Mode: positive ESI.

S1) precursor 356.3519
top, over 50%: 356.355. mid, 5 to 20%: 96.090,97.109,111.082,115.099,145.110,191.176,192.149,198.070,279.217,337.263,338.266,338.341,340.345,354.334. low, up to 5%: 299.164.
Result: Neutral losses: H2O to 338.341. Ion formula probably C22H46NO2+. Elutes at 8.4 min.

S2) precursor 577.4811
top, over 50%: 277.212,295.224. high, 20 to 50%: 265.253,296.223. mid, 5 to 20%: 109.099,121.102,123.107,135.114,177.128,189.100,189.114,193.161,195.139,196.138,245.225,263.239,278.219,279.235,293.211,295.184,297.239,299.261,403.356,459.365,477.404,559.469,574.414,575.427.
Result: Peaks explained: 299.261 C18H35O3+, 297.239 C18H33O3+, 295.224 C18H31O3+, 279.235 C18H31O2+, 265.253 C18H33O+, 195.139 C12H19O2+. Ion formula probably C36H65O5+. (p = 0.84). Elutes at 8.4 min.

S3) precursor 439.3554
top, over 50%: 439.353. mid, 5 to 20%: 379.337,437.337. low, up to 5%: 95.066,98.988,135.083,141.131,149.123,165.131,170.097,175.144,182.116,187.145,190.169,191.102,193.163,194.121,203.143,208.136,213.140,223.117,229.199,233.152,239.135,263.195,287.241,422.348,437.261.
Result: Neutral losses: C2H4O2 to 379.337. Ion formula probably C30H47O2+. Elutes at 8.2 min.

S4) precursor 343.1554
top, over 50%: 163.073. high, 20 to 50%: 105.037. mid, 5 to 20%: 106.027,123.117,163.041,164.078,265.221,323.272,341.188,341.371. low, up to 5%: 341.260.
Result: Composition C20H23O5+; not identified further. This scan alone may not settle the call. Much of the strong signal is not assigned to this ion. Elutes at 8.1 min.

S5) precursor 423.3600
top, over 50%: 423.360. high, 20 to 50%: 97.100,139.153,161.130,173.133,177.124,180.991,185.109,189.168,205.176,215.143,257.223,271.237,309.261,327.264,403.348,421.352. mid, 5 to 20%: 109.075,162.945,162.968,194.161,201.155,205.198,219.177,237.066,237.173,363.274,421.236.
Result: Ion formula probably C30H47O+. This scan alone may not settle the call. Much of the strong signal is not assigned to this ion. Elutes at 8.5 min.

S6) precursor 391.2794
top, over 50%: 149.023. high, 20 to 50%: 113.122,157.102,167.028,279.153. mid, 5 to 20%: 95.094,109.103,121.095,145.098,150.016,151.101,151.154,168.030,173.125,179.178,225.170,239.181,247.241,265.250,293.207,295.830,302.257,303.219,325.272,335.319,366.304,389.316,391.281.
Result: Ion formula probably C24H39O4+. This scan alone may not settle the call. Much of the strong signal is not assigned to this ion. Elutes at 8.4 min.

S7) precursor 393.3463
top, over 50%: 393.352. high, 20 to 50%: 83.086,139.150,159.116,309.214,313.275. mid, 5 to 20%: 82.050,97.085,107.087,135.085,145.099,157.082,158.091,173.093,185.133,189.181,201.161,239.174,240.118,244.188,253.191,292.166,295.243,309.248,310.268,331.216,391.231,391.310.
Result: By mass alone: 139.150 C10H19+, 107.087 C8H11+, 83.086 C6H11+. Candidate ion formulas, none certain: C24H45N2O2+, score 0.28. Elutes at 8.3 min.

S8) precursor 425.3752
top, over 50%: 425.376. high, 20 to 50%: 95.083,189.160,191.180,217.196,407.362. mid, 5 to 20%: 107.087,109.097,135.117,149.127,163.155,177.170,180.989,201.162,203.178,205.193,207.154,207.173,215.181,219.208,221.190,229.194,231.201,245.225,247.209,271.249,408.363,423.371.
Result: Fragments: 407.362 C30H47+, 217.196 C16H25+, 191.180 C14H23+. Composition C30H49O+; not identified further. Elutes at 8.2 min.

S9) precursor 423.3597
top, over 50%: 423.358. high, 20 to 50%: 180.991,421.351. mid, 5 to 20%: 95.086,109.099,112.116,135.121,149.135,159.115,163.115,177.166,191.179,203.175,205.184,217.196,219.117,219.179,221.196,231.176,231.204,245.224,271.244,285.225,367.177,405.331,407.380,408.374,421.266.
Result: Ion formula probably C30H47O+. This scan alone may not settle the call. Elutes at 8.3 min.

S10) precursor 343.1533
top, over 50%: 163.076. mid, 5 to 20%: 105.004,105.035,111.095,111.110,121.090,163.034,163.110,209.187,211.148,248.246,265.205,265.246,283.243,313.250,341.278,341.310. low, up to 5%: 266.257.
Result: Main product ions: 211.148 C16H19+, 163.076 C10H11O2+, 105.035 C7H5O+. Likely Di(propylene glycol) dibenzoate, CC(COCC(C)OC(=O)c1ccccc1)OC(=O)c1ccccc1 (C20H22O5, [M+H]+). (p = 0.81). Elutes at 8.1 min.
Chance of each structure for C20H22O5 [M+H]+: 0.81 Di(propylene glycol) dibenzoate, CC(COCC(C)OC(=O)c1ccccc1)OC(=O)c1ccccc1; 0.19 something else

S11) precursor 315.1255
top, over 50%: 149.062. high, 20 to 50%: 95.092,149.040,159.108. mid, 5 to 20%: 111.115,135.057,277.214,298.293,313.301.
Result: Ion formula probably C18H19O5+. This scan alone may not settle the call. Much of the strong signal is not assigned to this ion. Elutes at 8.5 min.

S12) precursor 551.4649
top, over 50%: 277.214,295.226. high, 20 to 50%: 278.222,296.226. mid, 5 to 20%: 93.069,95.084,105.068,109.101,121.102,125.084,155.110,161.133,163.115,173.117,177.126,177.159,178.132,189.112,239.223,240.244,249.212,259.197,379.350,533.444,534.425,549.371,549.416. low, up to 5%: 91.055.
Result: Ion formula probably C34H63O5+. (p = 0.60). Elutes at 8.3 min.

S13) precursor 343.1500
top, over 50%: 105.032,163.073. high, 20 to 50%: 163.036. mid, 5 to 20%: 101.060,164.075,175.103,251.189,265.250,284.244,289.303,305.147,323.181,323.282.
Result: Tentatively Di(propylene glycol) dibenzoate, CC(COCC(C)OC(=O)c1ccccc1)OC(=O)c1ccccc1 (C20H22O5, [M+H]+). Much of the strong signal is not assigned to this ion. Elutes at 8.1 min.

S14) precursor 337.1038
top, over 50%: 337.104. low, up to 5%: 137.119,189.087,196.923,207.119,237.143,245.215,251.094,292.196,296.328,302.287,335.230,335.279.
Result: Ion formula probably C18H18NaO5+. This ion alone may not settle the call. Elutes at 8.2 min.

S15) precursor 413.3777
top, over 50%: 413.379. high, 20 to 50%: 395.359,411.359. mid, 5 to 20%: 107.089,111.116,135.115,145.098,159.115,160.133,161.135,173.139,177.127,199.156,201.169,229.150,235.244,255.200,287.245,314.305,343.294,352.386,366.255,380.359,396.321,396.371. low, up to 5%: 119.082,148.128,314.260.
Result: Ion formula probably C29H49O+. Elutes at 8.5 min.

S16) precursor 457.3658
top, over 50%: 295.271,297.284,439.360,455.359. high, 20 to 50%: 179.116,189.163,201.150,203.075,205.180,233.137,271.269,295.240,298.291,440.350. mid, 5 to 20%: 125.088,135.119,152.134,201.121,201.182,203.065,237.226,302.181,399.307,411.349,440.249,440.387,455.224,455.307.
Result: Neutral losses: H2O to 439.360. Elutes at 8.1 min.

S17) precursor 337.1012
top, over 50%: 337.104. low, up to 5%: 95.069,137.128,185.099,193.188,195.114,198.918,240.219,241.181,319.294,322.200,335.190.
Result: Ion formula probably C18H18NaO5+. This ion alone may not settle the call. Elutes at 8.1 min.

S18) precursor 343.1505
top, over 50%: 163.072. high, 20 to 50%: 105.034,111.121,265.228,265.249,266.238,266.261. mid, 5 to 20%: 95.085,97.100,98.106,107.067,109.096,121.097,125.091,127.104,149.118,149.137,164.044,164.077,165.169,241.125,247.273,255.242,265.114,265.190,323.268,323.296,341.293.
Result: Ion formula probably C20H23O5+. This scan alone may not settle the call. Much of the strong signal is not assigned to this ion. Elutes at 8.0 min.

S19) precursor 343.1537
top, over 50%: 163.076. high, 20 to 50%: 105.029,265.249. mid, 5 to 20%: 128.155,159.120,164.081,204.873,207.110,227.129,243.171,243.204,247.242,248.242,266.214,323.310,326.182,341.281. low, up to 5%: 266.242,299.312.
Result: Likely Di(propylene glycol) dibenzoate, CC(COCC(C)OC(=O)c1ccccc1)OC(=O)c1ccccc1 (C20H22O5, [M+H]+). Elutes at 8.1 min.

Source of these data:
Source given for the study: environmental samples
Instrument: maXis
Run details: treatment: cadaver decomposition; material: soil swab near human cadaver; method: reverse phase C18, positive ESI, maXis II; setting: semi-arid steppe facility
Study: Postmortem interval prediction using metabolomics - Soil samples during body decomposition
